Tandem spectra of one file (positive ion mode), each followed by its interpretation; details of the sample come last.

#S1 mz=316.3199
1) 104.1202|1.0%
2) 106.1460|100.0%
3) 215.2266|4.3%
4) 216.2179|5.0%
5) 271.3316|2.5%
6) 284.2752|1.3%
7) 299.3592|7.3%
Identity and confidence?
Best ion formula, uncertain: C19H42NO2+. This scan alone may not settle the call. Some main peaks are unassigned, so the spectrum may be mixed. Eluted at 11.4 min.

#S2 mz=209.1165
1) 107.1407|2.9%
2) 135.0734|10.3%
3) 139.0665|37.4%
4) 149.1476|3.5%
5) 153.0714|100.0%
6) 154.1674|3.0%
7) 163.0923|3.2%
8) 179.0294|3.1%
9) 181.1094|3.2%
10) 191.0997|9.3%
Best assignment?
The ion is C12H17O3+. This scan alone may not settle the call. Some main peaks are unassigned, so the spectrum may be mixed. Eluted at 11.5 min.

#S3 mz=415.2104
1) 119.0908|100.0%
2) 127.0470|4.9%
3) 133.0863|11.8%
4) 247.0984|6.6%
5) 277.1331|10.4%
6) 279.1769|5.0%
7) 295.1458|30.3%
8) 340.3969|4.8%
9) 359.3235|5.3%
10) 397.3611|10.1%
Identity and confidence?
Best ion formula, uncertain: C24H31O6+. This scan alone may not settle the call. Eluted at 11.5 min.

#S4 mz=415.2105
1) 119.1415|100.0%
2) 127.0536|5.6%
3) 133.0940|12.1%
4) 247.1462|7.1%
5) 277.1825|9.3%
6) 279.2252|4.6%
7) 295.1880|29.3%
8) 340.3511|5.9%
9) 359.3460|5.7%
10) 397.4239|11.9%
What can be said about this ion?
Best ion formula, uncertain: C22H32NaO6+. This scan alone may not settle the call. Some main peaks are unassigned, so the spectrum may be mixed. Eluted at 11.4 min.

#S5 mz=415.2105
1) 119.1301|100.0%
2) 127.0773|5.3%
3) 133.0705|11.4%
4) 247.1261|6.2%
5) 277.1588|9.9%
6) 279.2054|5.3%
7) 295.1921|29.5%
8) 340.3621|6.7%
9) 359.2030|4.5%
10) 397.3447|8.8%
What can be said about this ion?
Best ion formula, uncertain: C24H31O6+. This scan alone may not settle the call. Some main peaks are unassigned, so the spectrum may be mixed. Eluted at 11.4 min.

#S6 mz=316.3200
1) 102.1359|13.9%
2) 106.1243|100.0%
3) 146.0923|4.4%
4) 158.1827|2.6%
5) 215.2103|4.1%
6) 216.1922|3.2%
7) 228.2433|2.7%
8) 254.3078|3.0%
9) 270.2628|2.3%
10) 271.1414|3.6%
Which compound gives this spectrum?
Best ion formula, uncertain: C19H42NO2+. This scan alone may not settle the call. Some main peaks are unassigned, so the spectrum may be mixed. Eluted at 11.4 min.

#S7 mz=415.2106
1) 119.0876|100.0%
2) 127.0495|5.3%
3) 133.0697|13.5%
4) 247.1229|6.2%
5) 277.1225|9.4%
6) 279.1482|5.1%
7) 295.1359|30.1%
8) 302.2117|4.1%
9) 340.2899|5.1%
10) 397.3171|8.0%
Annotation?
Best ion formula, uncertain: C24H31O6+. This scan alone may not settle the call. Some main peaks are unassigned, so the spectrum may be mixed. Eluted at 11.4 min.

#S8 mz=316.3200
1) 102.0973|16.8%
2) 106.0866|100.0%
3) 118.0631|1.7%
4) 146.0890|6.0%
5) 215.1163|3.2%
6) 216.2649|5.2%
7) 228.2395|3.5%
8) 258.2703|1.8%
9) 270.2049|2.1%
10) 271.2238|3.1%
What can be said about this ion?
Best ion formula, uncertain: C19H42NO2+. Eluted at 11.4 min.

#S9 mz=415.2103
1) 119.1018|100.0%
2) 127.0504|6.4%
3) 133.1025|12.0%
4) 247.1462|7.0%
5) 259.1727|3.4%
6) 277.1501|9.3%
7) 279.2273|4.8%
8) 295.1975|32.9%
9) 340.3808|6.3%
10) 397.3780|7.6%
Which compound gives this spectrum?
Best ion formula, uncertain: C24H31O6+. This scan alone may not settle the call. Some main peaks are unassigned, so the spectrum may be mixed. Eluted at 11.3 min.

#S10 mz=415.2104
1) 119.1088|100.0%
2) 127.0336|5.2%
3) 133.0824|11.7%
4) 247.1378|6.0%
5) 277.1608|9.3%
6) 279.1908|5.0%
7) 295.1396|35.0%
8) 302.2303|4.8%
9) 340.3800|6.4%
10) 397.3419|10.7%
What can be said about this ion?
Best ion formula, uncertain: C22H32NaO6+. This scan alone may not settle the call. Some main peaks are unassigned, so the spectrum may be mixed. Eluted at 11.4 min.

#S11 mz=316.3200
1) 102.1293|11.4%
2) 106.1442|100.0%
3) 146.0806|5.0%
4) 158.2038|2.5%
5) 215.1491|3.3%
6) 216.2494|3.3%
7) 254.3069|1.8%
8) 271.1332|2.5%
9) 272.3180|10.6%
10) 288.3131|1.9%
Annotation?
Best ion formula, uncertain: C19H42NO2+. This scan alone may not settle the call. Some main peaks are unassigned, so the spectrum may be mixed. Eluted at 11.4 min.

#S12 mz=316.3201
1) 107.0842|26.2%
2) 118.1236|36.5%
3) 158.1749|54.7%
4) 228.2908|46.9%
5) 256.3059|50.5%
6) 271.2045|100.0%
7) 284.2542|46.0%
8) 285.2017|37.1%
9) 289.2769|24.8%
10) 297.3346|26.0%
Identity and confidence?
Best ion formula, uncertain: C19H42NO2+. This scan alone may not settle the call. Some main peaks are unassigned, so the spectrum may be mixed. Eluted at 11.4 min.

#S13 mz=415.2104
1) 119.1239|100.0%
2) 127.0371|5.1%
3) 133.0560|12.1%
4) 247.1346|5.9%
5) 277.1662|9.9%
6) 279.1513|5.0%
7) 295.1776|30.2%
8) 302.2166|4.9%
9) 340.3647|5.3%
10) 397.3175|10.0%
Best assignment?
Best ion formula, uncertain: C22H32NaO6+. This scan alone may not settle the call. Some main peaks are unassigned, so the spectrum may be mixed. Eluted at 11.4 min.

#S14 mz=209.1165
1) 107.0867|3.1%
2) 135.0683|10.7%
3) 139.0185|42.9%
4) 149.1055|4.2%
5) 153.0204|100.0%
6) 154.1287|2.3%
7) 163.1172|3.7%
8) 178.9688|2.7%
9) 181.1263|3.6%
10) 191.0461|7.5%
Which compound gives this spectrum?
Best ion formula, uncertain: C12H17O3+. This scan alone may not settle the call. Some main peaks are unassigned, so the spectrum may be mixed. Eluted at 11.4 min.

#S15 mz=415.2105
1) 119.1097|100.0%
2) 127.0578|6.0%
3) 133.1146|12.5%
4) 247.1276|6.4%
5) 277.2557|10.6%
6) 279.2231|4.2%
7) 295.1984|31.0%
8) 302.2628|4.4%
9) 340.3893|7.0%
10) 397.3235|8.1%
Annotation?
Best ion formula, uncertain: C24H31O6+. This scan alone may not settle the call. Some main peaks are unassigned, so the spectrum may be mixed. Eluted at 11.4 min.

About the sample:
Source: Homo sapiens
Acquired on: LTQ Orbitrap Velos (Thermo Scientific)
Sample metadata: material: maternal plasma
Data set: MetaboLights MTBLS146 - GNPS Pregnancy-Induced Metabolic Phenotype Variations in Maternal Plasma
